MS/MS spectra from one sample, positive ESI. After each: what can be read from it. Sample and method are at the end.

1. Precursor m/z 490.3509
++++, > 50 %: 273.221, 135.078 [C9H11O+], 161.132 [C12H17+]
+++, 15–50 %: 412.320 [C27H42NO2+ (loss of C2H6O3)], 255.208 [C19H27+], 149.094 [C10H13O+], 180.099 [C10H14NO2+], 274.227, 147.079 [C10H11O+], 443.314 [C28H43O4+ (loss of CH5NO)], 383.293 [C26H39O2+ (loss of C3H9NO3)], 472.344, 413.326
++, 4–15 %: 147.120, 256.214, 395.297 [C23H41NO4+•], 91.053 [C7H7+], 162.091, 123.079 [C8H11O+], 145.100 [C11H13+], 133.099 [C10H13+], 444.317, 181.106 [C7H17O5+], 138.098, 199.152, 150.099, 121.097, 135.117 [C10H15+], 136.078, 312.195, 148.083, 84.077, 454.328 [C29H44NO3+ (loss of 2 H2O)], 124.072, 345.184, 411.229
Ion C29H48NO5+, likely [M+H]+ of C29H47NO5; structure open. Likely class: Steroids and steroid derivatives. RT = 4.5 min.
Candidates for C29H47NO5 [M+H]+, with the chance of each: CC(=O)OC1CC(CO)CNC12OC1CC3C4CCC5CC(O)CCC5(C)C4CCC3(C)C1C2C (in silico): 0.10 | something else: 0.90

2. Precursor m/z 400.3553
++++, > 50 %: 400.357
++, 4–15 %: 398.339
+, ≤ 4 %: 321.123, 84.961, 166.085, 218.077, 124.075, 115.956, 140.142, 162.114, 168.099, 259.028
Best ion formula, uncertain: C27H46NO+. RT = 4.9 min

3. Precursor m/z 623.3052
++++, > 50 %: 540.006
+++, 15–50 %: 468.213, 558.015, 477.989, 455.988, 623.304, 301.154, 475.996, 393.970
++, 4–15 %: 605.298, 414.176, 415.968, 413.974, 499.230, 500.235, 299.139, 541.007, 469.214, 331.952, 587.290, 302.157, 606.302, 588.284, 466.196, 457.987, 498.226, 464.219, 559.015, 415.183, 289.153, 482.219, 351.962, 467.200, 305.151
Best ion formula, uncertain: C33H43N4O8+. The call may need more than this one scan. RT = 4.8 min

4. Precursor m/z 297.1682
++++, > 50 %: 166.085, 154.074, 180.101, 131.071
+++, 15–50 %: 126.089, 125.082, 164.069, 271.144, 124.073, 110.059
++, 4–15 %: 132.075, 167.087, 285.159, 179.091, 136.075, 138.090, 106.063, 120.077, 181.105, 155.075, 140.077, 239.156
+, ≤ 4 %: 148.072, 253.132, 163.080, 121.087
Best ion formula, uncertain: C16H25O5+. The call may need more than this one scan. RT = 5.4 min

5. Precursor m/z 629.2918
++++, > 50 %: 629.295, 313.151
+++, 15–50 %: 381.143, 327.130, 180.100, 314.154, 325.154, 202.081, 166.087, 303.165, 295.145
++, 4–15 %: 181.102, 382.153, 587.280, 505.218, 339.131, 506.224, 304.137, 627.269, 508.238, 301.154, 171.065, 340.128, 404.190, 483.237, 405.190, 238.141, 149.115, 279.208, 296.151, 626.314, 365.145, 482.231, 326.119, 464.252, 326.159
Neutral losses: C2H2O to 587.280. Low-mass fragments fit 149.115 C7H17O3+. RT = 4.8 min

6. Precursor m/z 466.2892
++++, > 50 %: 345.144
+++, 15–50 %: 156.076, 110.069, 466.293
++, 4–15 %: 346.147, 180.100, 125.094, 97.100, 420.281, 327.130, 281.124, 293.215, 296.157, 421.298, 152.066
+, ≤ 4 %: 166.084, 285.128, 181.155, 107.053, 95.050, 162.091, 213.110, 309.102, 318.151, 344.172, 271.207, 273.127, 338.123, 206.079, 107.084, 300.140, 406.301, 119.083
Ranked ion formulas (unconfirmed): C24H40N3O6+, score 0.25. Low-mass fragments fit 97.100 C7H13+. RT = 4.3 min

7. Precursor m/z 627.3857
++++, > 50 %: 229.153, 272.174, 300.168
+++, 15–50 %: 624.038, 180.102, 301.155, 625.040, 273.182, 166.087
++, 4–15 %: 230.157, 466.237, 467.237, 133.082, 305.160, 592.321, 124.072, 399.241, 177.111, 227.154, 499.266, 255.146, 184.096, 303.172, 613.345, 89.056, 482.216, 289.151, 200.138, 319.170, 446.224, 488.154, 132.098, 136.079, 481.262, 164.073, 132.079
Low-mass fragments fit 132.079 C9H10N+. RT = 4.3 min

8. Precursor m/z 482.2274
++++, > 50 %: 359.160 [C24H23O3+ (loss of C2H9N3O3)], 358.151
+++, 15–50 %: 331.165, 360.164, 299.138 [C17H19N2O3+ (loss of C9H13NO3)]
++, 4–15 %: 271.142 [C16H19N2O2+], 124.072, 130.064 [C9H8N+], 330.157 [C21H20N3O+ (loss of C5H12O5)], 180.099 [C10H14NO2+], 329.146 [C18H21N2O4+ (loss of C8H11NO2)], 152.071, 194.079 [C10H12NO3+], 332.167, 357.137, 190.084 [C11H12NO2+], 300.138, 226.107 [C11H16NO4+], 265.175, 284.116, 341.157, 297.127, 344.165, 96.083, 70.065 [C4H8N+], 83.085 [C6H11+], 149.134, 355.160 [C20H23N2O4+ (loss of C6H9NO2)], 379.081, 206.091 [C10H12N3O2+], 361.168, 343.171
+, ≤ 4 %: 381.332, 72.080, 329.106, 380.274
Ion C26H32N3O6+, likely [M+H]+ of C26H31N3O6; structure open. Likely class: Tetrapyrroles and derivatives. RT = 4.4 min

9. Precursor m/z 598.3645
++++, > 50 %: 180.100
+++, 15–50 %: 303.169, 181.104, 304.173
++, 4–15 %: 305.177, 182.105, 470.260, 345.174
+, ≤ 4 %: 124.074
Best ion formula, uncertain: C33H49N4O6+. The selected precursor is its M+1 isotope peak. RT = 5.4 min

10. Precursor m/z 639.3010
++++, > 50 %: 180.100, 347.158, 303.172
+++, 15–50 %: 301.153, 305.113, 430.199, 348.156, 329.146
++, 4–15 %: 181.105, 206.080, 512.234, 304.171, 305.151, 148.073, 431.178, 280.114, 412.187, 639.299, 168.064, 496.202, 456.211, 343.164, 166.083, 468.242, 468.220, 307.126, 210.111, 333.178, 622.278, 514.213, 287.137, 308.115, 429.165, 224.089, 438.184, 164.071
Ranked ion formulas (unconfirmed): C33H43N4O9+, score 0.09. RT = 4.6 min

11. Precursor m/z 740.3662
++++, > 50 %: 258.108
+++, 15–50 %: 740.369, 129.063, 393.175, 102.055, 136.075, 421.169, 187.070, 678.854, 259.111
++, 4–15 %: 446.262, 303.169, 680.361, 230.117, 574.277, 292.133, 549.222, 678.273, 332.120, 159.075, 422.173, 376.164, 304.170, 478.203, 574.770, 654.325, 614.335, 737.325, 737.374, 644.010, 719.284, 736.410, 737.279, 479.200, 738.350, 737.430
Low-mass fragments fit 136.075 C8H10NO+, 102.055 C4H8NO2+. RT = 4.3 min

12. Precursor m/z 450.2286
++++, > 50 %: 245.153 [C16H21O2+]
+++, 15–50 %: 311.199 [C21H27O2+ (loss of C3H9NO3S)], 246.155, 269.150 [C18H21O2+ (loss of C6H15NO3S)]
++, 4–15 %: 312.203, 257.153 [C17H21O2+ (loss of C7H15NO3S)], 199.072, 270.156, 329.206, 145.099 [C11H13+], 255.136 [C17H19O2+ (loss of C7H17NO3S)], 217.122 [C14H17O2+], 173.128, 287.160 [C18H23O3+ (loss of C6H13NO2S)], 109.099, 143.083 [C11H11+], 121.097, 241.123 [C13H21O2S+], 187.072 [C12H11O2+], 241.157 [C17H21O+], 218.131, 223.108 [C16H15O+], 119.085 [C9H11+], 157.100 [C12H13+], 107.085 [C8H11+], 197.127, 249.154
+, ≤ 4 %: 343.177, 193.122, 183.113, 297.185, 215.142, 223.151, 180.100, 233.152, 105.068
Best ion formula, uncertain: C24H36NO5S+. RT = 5.0 min

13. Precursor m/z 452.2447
++++, > 50 %: 193.121 [C12H17O2+], 331.227 [C18H35O3S+ (loss of C6H3NO2)], 313.214 [C21H29O2+ (loss of C3H9NO3S)]
+++, 15–50 %: 233.152 [C15H21O2+], 332.228, 194.124, 257.153 [C14H25O2S+ (loss of C10H13NO3)], 231.137 [C15H19O2+]
++, 4–15 %: 217.122 [C11H21O2S+], 219.137 [C14H19O2+], 245.158, 121.100 [C9H13+], 109.100 [C8H13+], 314.224, 271.170 [C15H27O2S+ (loss of C9H11NO3)], 207.138, 95.083, 81.069 [C6H9+], 258.166 [C13H24NO4+ (loss of C11H14OS)], 235.168 [C15H23O2+], 325.150, 225.160 [C17H21+], 93.068 [C7H9+], 255.209 [C19H27+ (loss of C5H11NO5S)], 259.165, 133.104 [C7H17S+], 315.222, 301.219, 163.072, 107.083 [C8H11+], 333.232, 232.139, 231.170, 206.123, 275.165 [C14H27O3S+ (loss of C10H11NO2)], 261.177
Best ion formula, uncertain: C24H38NO5S+. RT = 5.1 min

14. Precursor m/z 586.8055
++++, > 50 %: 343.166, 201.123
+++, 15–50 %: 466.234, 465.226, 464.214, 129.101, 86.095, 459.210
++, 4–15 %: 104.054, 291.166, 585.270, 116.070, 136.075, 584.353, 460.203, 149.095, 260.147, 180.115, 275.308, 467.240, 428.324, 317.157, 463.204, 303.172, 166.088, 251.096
Low-mass fragments fit 116.070 C5H10NO2+, 86.095 C5H12N+. RT = 4.5 min

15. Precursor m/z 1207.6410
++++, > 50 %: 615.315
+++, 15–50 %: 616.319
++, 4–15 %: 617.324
The ion is C66H88N8NaO12+. Another ion of the same compound would help confirm this. Much of the strong signal is not assigned to this ion. RT = 5.4 min

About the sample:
Species: Homo sapiens
MS platform: maXis
Preparation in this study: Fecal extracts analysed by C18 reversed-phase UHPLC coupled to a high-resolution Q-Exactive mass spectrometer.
Material: feces
Clinical group: ulcerative colitis
Project: IBD Severity Part 2 Human Samples
Repository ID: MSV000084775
